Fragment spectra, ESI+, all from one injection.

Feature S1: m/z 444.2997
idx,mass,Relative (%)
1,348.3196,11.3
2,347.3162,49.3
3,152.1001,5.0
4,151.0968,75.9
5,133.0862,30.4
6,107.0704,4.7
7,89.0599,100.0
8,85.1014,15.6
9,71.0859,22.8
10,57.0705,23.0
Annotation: Likely 2-[2-(2-tetradecoxyethoxy)ethoxy]ethyl hydrogen sulfate, CCCCCCCCCCCCCCOCCOCCOCCOS(=O)(=O)O or a close isomer (C20H42O7S, [M+NH4]+). Class: Organic sulfuric acids and derivatives. Confidence 0.71. Observed at 375 s.
Annotated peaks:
- 347.3162 = C20H43O4+ loss of H3NO3S
- 151.0968 = C6H15O4+
- 133.0862 = C6H13O3+
- 107.0704 = C4H11O3+
- 89.0599 = C4H9O2+
- 85.1014 = C6H13+
- 71.0859 = C5H11+
- 57.0705 = C4H9+
Possible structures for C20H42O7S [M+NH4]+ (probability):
- 2-[2-(2-tetradecoxyethoxy)ethoxy]ethyl hydrogen sulfate, CCCCCCCCCCCCCCOCCOCCOCCOS(=O)(=O)O 0.71
- something else 0.29

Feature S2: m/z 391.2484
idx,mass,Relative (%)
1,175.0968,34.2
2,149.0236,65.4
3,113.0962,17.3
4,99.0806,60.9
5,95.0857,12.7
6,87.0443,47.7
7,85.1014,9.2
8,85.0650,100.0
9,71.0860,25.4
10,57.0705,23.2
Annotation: Ranked ion formulas (unconfirmed): C23H35O5+ (score 0.88, explains 95%). The first would be C23H34O5 as [M+H]+. Under C23H35O5+: fragment formulas: 175.0968 C8H15O4+, 149.0236 C8H5O3+, 113.0962 C7H13O+, 99.0806 C6H11O+, 95.0857 C7H11+, 87.0443 C4H7O2+, 85.1014 C6H13+, 85.0650 C5H9O+, 71.0860 C5H11+, 57.0705 C4H9+. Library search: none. Observed at 376 s.

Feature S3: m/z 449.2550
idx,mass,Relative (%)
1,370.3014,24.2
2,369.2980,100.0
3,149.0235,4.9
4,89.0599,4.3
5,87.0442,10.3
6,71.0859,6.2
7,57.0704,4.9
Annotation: Likely 2-[2-(2-tetradecoxyethoxy)ethoxy]ethyl hydrogen sulfate, CCCCCCCCCCCCCCOCCOCCOCCOS(=O)(=O)O or a close isomer (C20H42O7S, [M+Na]+). Confidence 0.75. Observed at 376 s.
Annotated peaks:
- 369.2980 = C20H42NaO4+ loss of SO3
- 89.0599 = C4H9O2+
- 87.0442 = C4H7O2+
- 71.0859 = C5H11+
- 57.0704 = C4H9+
Possible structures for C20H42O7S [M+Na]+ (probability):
- 2-[2-(2-tetradecoxyethoxy)ethoxy]ethyl hydrogen sulfate, CCCCCCCCCCCCCCOCCOCCOCCOS(=O)(=O)O 0.75
- something else 0.25

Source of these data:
Organism: Mus musculus
Instrument: Q Exactive
Preparation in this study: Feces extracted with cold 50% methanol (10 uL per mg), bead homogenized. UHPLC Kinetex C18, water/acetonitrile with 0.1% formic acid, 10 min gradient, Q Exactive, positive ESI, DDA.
Material: feces
Method: C18 positive mode DDA Q Exactive
Dataset: Maternal Infant Mouse Antibiotics
